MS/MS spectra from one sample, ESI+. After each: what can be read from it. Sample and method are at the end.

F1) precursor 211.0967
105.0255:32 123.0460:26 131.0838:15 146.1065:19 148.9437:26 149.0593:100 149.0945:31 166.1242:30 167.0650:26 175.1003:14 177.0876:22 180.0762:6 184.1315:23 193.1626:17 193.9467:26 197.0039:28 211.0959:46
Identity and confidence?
Composition C11H15O4+; not identified further. This scan alone may not settle the call. RT = 1.9 min

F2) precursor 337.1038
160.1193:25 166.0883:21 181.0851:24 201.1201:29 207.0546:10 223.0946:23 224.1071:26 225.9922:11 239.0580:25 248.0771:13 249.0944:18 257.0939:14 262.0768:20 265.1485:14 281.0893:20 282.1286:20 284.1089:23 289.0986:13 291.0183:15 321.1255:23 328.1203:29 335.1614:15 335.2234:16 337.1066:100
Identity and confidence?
Best ion formula, uncertain: C18H18NaO5+. Another ion of the same compound would help confirm this. Some main peaks are unassigned, so the spectrum may be mixed. RT = 2.0 min

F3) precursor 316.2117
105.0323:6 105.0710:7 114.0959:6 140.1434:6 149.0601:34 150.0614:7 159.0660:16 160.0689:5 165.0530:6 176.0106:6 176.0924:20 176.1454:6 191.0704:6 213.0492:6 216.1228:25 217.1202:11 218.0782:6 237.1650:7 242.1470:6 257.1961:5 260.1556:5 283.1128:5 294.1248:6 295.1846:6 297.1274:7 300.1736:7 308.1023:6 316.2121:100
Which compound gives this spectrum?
Best ion formula, uncertain: C16H30NO5+. This scan alone may not settle the call. RT = 2.0 min

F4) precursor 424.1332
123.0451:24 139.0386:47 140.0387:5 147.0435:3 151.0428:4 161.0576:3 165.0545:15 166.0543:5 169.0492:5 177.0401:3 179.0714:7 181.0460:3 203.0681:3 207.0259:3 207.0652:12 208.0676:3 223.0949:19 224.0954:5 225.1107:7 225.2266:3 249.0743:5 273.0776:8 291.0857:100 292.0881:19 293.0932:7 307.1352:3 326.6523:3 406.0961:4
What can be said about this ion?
Ion C20H23O10+, likely [M+H]+ of C20H22O10; structure open. What was isolated is the M+1 isotope of that ion. Estimated probability 0.70. RT = 2.0 min

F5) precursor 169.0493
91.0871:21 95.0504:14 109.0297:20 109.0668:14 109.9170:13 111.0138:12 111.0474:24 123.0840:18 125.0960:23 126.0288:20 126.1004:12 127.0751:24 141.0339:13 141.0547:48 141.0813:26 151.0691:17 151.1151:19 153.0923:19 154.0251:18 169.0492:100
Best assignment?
Best ion formula, uncertain: C8H9O4+. Some main peaks are unassigned, so the spectrum may be mixed. RT = 2.1 min

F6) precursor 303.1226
89.0553:6 110.0527:7 122.0367:18 137.0257:9 137.0608:100[C8H9O2+ loss of C9H10O3] 138.0837:8 140.0023:9 154.0769:7 163.0765:6[C10H11O2+ loss of C7H8O3] 171.1024:8[C9H15O3+ loss of C8H4O2] 175.0242:9 176.1167:7 181.0668:6[C13H9O+ loss of C4H10O4] 182.0703:8 190.1359:6 198.0651:8 207.1009:7[C12H15O3+ loss of C5H4O2] 213.0941:7 218.0875:7 241.0860:13[C15H13O3+ loss of C2H6O2] 242.0856:7 245.0724:9 254.1048:6 273.0991:12 274.1318:8 286.1238:9 287.1251:6 287.1623:11
What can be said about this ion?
Best ion formula, uncertain: C17H19O5+. Estimated probability 0.57. RT = 2.1 min

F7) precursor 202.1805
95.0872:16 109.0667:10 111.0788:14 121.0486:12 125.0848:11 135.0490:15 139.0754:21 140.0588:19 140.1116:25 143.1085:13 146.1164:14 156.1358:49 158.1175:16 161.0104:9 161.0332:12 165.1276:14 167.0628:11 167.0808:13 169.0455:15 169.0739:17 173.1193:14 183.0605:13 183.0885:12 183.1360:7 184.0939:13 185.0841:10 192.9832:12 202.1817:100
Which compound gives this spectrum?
Best ion formula, uncertain: C11H24NO2+. Some main peaks are unassigned, so the spectrum may be mixed. RT = 2.1 min

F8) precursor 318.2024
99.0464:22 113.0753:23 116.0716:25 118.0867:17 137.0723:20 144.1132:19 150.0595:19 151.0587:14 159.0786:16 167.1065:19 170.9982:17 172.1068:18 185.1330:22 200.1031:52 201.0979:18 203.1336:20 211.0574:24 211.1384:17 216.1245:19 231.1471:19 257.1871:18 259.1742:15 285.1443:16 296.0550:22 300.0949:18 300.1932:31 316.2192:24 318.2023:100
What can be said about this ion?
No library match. Tentative formulas, best first: C14H28N3O5+ 0.27. Neutral losses: H2O to 300.1932. Small ions: 118.0867 C5H12NO2+, 116.0716 C5H10NO2+. RT = 2.1 min

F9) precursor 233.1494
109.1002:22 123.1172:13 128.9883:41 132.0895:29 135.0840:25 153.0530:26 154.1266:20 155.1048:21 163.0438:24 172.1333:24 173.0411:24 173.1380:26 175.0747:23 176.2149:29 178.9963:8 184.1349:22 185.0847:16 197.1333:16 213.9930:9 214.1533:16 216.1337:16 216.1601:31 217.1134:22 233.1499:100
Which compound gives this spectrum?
Best ion formula, uncertain: C10H21N2O4+. Another ion of the same compound would help confirm this. Some main peaks are unassigned, so the spectrum may be mixed. RT = 2.1 min

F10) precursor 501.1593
137.0614:100[C8H9O2+] 143.0107:20[C7H4NaO2+] 162.0150:29 184.0748:24 185.0786:18[C7H14NaO4+] 238.1015:22 257.1420:21 261.1139:18[C15H17O4+] 263.1194:20 265.1098:22[C14H17O5+] 267.1305:19 273.1037:22 279.1196:22 279.9654:18 283.1164:18 283.1566:25[C15H23O5+] 284.0622:18 285.1675:20 304.1252:20 313.0617:19 327.0951:21[C11H19O11+ loss of C9H11NaO2] 359.1164:18 426.2289:18 457.1327:18 457.2136:22 471.6550:18 499.1848:26 501.1578:95[precursor]
What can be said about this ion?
[M+Na]+ of C20H30O13; probably Kelampayoside A, COc1cc(OC2OC(COC3OCC(O)(CO)C3O)C(O)C(O)C2O)cc(OC)c1OC or a near isomer. Class: Organooxygen compounds. Another ion of the same compound would help confirm this. Estimated probability 0.82. RT = 2.2 min

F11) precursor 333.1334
89.0646:11 102.0938:11 133.1050:12 137.0603:55[C8H9O2+ loss of C10H12O4] 145.0853:11[C7H13O3+ loss of C11H8O3] 147.0445:12[C9H7O2+ loss of C9H14O4] 149.0599:16[C9H9O2+ loss of C9H12O4] 150.0615:12 153.0525:14 155.1018:18 167.0422:24 167.0717:100[C9H11O3+ loss of C9H10O3] 168.0739:30 177.0937:14 179.0717:13[C10H11O3+ loss of C8H10O3] 185.0705:13 195.0634:11[C10H11O4+ loss of C8H10O2] 197.0795:15[C10H13O4+ loss of C8H8O2] 200.0923:12 207.0462:14 213.0553:12[C13H9O3+ loss of C5H12O3] 225.0934:12[C15H13O2+ loss of C3H8O4] 239.0706:17[C15H11O3+ loss of C3H10O3] 271.0945:16[C16H15O4+ loss of C2H6O2] 272.1042:13 299.1602:12 331.2198:12 333.1304:12[precursor]
Which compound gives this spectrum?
Best ion formula, uncertain: C18H21O6+. Estimated probability 0.87. RT = 2.2 min

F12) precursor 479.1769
163.0584:17[C6H11O5+] 166.0624:19 167.0708:15[C9H11O3+] 170.0558:19 178.0613:41 179.0640:25 185.0821:92[C9H13O4+] 186.0847:19 194.0309:19 194.0564:30 197.0820:45[C10H13O4+] 198.0842:19 209.0799:100[C11H13O4+] 221.0814:16[C12H13O4+] 223.0911:25 227.0903:98[C11H15O5+] 228.0952:34 235.0862:16 241.1442:17[C13H21O4+] 251.0935:53[C13H15O5+] 251.1227:48 263.0893:20[C14H15O5+] 281.1015:94[C14H17O6+ loss of C6H14O7] 282.1074:25 293.1463:18 299.1096:58[C14H19O7+ loss of C6H12O6] 311.1140:37[C15H19O7+ loss of C5H12O6] 317.1230:31[C14H21O8+ loss of C6H10O5]
Which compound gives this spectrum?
[M+H]+ of C20H30O13; probably Kelampayoside A, COc1cc(OC2OC(COC3OCC(O)(CO)C3O)C(O)C(O)C2O)cc(OC)c1OC or a near isomer. Class: Organooxygen compounds. Estimated probability 0.85. RT = 2.2 min.
Chance of each structure for C20H30O13 [M+H]+: Kelampayoside A, COc1cc(OC2OC(COC3OCC(O)(CO)C3O)C(O)C(O)C2O)cc(OC)c1OC 23%; COc1cc(OC2OC(COC3OCC(O)C(O)C3O)C(O)C(O)C2O)cc(OC)c1OC 3%; other 74%

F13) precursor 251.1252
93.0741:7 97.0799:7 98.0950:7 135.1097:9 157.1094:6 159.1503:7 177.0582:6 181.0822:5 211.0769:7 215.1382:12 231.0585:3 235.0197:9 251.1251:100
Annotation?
Best ion formula, uncertain: C12H20NaO4+. This scan alone may not settle the call. RT = 2.2 min

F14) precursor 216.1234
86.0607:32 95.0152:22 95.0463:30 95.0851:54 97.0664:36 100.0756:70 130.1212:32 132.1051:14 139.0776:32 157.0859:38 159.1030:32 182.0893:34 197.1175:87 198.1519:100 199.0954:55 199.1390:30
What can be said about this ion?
Best ion formula, uncertain: C10H18NO4+. This scan alone may not settle the call. RT = 2.3 min

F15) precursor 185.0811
97.0290:3[C5H5O2+ loss of C4H8O2] 100.0475:3 107.0872:3[C8H11+ loss of CH2O4] 111.0386:4 121.1009:3 122.1023:5 123.0459:4[C7H7O2+ loss of C2H6O2] 123.0824:4[C8H11O+ loss of CH2O3] 125.0399:4 125.0595:28[C7H9O2+ loss of C2H4O2] 125.0956:5 126.1469:2 127.0364:3 138.1044:4 139.0367:5 139.1079:4 141.0903:6[C8H13O2+ loss of CO2] 151.0768:11 153.0553:22[C8H9O3+ loss of CH4O] 154.0634:12 155.0296:5 155.0693:4 167.0656:4 167.1193:5 169.0867:4 170.0550:4 170.0849:3 185.0802:100[precursor]
Annotation?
Ion C9H13O4+, likely [M+H]+ of C9H12O4; structure open. Estimated probability 0.83. RT = 2.3 min.
Chance of each structure for C9H12O4 [M+H]+: 3,4,5-Trimethoxyphenol, COc1cc(O)cc(OC)c1OC 12%; 2,4-dimethoxy-6-methylbenzene-1,3-diol, COc1cc(C)c(O)c(OC)c1O 4%; 2,3,5-trimethoxyphenol, COc1cc(O)c(OC)c(OC)c1 4%; other 80%

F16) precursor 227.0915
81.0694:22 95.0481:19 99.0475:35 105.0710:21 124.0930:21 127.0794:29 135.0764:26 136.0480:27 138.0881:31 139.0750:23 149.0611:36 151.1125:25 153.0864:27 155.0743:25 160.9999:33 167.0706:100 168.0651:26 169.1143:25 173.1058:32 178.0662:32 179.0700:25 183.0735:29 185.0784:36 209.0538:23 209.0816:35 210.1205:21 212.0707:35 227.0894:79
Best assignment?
Best ion formula, uncertain: C11H15O5+. Some main peaks are unassigned, so the spectrum may be mixed. RT = 2.3 min

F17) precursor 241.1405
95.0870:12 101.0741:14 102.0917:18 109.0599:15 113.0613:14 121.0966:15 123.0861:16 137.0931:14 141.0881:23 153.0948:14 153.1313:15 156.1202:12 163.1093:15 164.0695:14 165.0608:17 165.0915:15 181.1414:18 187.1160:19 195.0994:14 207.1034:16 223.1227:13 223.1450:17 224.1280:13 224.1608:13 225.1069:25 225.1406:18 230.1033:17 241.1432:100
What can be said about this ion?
Best ion formula, uncertain: C13H21O4+. This scan alone may not settle the call. Some main peaks are unassigned, so the spectrum may be mixed. RT = 2.4 min

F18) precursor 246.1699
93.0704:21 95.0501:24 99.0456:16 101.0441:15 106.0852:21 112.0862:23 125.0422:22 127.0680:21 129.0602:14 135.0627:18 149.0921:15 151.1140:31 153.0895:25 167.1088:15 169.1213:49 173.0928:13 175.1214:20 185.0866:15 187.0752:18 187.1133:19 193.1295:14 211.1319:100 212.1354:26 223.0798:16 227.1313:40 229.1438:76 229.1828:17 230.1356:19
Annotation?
Best ion formula, uncertain: C12H24NO4+. Some main peaks are unassigned, so the spectrum may be mixed. RT = 2.4 min

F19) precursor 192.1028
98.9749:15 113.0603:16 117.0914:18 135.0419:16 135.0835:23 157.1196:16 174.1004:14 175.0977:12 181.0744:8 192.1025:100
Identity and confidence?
Best ion formula, uncertain: C11H14NO2+. This scan alone may not settle the call. RT = 2.4 min

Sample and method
Source given for the study: Homo sapiens
Mass spectrometer: maXis
Study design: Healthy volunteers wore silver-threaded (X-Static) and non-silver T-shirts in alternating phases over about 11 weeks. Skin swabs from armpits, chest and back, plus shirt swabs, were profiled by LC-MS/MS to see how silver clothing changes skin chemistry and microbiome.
This injection: method: reverse phase C18, positive ESI, Maxis Impact II; material: shirt swab; time: Week 11
Data set: Lululemon clothes study
